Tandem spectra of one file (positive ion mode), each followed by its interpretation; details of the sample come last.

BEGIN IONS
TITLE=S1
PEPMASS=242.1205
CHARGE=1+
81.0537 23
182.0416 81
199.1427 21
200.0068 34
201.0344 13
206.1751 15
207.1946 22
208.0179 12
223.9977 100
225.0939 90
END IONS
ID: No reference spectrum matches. No confident formula. Mass differences fit NH3 to 225.0939. tR 7.1 min.

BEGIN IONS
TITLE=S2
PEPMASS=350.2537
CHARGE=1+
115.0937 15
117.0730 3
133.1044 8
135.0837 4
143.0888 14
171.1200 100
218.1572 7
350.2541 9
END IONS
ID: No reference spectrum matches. Formula candidates: C18H40NOS2+ 0.11. tR 7.2 min.

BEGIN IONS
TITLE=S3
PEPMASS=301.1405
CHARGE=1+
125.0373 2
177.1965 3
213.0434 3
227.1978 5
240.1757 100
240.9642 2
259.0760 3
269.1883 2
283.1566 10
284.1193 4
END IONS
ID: The ion is C16H22NaO4+. This ion alone may not settle the call. tR 7.3 min.

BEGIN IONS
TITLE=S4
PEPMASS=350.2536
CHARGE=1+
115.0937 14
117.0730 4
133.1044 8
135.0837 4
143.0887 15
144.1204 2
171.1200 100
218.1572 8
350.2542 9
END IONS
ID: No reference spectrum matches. Formula candidates: C18H40NOS2+ 0.14. tR 7.3 min.

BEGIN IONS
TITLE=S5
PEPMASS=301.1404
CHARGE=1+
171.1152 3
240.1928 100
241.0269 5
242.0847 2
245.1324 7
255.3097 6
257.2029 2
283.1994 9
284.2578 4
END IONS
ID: The ion is C16H22NaO4+. This ion alone may not settle the call. tR 7.5 min.

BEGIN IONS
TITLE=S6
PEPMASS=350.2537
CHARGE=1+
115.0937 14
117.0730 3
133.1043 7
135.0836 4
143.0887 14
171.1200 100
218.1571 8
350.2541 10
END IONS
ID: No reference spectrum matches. Formula candidates: C18H40NOS2+ 0.14. tR 7.5 min.

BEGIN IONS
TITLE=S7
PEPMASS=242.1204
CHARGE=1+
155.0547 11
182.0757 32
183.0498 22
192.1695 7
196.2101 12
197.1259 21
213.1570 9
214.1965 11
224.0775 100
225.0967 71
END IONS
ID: Ion formula probably C12H20NO2S+. Some main peaks are unassigned, so the spectrum may be mixed. tR 7.5 min.

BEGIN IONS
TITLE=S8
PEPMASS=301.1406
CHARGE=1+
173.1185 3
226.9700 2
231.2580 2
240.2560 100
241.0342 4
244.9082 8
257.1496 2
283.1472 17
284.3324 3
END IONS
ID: The ion is C16H22NaO4+. This ion alone may not settle the call. tR 7.6 min.

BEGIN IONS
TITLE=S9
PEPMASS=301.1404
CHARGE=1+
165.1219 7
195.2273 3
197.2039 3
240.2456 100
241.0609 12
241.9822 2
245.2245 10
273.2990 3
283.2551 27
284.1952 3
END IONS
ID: The ion is C16H22NaO4+. This ion alone may not settle the call. tR 7.8 min.

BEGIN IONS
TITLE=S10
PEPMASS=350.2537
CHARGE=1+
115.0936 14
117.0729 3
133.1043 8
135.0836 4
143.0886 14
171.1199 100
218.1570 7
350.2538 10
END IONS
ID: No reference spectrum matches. Formula candidates: C18H40NOS2+ 0.14. tR 7.8 min.

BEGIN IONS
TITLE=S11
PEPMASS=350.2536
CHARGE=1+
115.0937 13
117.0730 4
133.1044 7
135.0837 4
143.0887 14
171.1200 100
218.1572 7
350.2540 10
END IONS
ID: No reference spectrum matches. Formula candidates: C18H40NOS2+ 0.15. tR 7.9 min.

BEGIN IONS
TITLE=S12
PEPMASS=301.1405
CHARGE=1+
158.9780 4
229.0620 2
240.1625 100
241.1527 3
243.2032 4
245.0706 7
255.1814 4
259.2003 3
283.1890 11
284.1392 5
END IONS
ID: The ion is C16H22NaO4+. This ion alone may not settle the call. tR 8.1 min.

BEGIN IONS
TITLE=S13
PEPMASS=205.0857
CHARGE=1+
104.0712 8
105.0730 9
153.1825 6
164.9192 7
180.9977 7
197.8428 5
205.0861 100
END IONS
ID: Ion formula probably C12H13O3+. A better scan would help confirm this. tR 8.1 min.

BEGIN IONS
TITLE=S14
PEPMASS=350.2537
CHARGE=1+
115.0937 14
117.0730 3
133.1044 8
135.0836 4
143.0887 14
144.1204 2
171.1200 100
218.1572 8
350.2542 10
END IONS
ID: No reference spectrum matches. Formula candidates: C18H40NOS2+ 0.13. tR 8.1 min.

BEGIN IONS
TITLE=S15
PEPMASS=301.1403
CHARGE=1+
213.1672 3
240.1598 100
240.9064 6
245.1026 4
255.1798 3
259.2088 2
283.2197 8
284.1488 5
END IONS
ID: Ion formula probably C16H22NaO4+. This ion alone may not settle the call. tR 8.2 min.

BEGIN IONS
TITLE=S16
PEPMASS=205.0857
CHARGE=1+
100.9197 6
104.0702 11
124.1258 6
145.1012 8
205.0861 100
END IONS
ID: Ion formula probably C12H13O3+. A better scan would help confirm this. tR 8.2 min.

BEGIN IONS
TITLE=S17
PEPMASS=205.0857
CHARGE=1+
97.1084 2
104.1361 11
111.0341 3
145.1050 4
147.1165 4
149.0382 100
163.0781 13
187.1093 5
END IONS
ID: Ion formula probably C12H13O3+. A better scan would help confirm this. tR 8.2 min.

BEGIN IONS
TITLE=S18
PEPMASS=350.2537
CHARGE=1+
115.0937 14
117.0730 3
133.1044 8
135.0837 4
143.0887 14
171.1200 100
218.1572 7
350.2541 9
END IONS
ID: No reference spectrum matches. Formula candidates: C18H40NOS2+ 0.14. tR 8.2 min.

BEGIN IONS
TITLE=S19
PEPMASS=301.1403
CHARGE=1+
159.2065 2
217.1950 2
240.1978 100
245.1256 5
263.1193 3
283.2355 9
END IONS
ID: The ion is C16H22NaO4+. This ion alone may not settle the call. tR 8.4 min.

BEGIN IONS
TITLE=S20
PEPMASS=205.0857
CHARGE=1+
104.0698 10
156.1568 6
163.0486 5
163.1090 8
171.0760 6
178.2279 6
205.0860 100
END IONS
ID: Ion formula probably C12H13O3+. A better scan would help confirm this. tR 8.4 min.

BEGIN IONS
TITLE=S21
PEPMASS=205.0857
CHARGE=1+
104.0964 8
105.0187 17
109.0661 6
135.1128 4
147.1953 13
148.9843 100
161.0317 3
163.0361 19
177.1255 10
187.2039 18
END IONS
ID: Ion formula probably C12H13O3+. A better scan would help confirm this. Some main peaks are unassigned, so the spectrum may be mixed. tR 8.4 min.

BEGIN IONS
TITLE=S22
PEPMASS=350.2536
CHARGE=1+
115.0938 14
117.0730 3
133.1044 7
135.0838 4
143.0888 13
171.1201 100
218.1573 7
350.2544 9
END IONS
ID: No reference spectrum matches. Formula candidates: C18H40NOS2+ 0.13. tR 8.4 min.

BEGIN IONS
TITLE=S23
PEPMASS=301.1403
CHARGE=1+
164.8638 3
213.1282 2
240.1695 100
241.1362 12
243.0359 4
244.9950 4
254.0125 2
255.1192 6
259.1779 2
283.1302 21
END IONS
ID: The ion is C16H22NaO4+. This ion alone may not settle the call. tR 8.5 min.

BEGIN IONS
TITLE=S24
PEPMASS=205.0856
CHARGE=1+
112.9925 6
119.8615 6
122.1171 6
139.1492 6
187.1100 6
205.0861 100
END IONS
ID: Ion formula probably C12H13O3+. A better scan would help confirm this. tR 8.5 min.

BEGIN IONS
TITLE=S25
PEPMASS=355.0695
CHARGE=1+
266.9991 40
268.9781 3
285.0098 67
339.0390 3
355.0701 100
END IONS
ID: Reads as siloxane background ion. Confidence 0.95. tR 8.6 min.

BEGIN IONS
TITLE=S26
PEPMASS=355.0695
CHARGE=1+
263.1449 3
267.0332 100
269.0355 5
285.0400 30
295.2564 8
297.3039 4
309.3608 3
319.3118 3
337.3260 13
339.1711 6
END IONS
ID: Reads as siloxane background ion. A better scan would help confirm this. Confidence 0.93. tR 8.6 min.

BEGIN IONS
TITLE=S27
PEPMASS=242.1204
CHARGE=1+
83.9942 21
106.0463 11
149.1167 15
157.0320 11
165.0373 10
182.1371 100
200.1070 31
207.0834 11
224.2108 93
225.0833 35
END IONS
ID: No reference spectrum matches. No confident formula. Mass differences fit H2O + NH3 to 207.0834. tR 8.7 min.

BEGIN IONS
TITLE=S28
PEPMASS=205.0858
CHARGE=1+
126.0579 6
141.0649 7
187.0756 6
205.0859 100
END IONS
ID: C12H13O3+; most likely C12H12O3 as [M+H]+. No structure assigned. tR 8.7 min.

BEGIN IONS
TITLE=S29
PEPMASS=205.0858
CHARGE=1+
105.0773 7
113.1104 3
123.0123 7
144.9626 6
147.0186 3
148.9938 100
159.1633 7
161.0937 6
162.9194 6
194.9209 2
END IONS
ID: Ion formula probably C12H13O3+. A better scan would help confirm this. Some main peaks are unassigned, so the spectrum may be mixed. tR 8.7 min.

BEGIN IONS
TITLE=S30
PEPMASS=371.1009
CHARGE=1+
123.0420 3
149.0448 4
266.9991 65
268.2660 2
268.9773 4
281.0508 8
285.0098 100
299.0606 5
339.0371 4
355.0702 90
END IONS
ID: Reads as siloxane background ion. A better scan would help confirm this. Confidence 0.93. tR 8.7 min.

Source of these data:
Mass spectrometer: LTQ Velos ETD
Method: LC-MS/MS lipidomics, positive mode
Run type: blank
Title: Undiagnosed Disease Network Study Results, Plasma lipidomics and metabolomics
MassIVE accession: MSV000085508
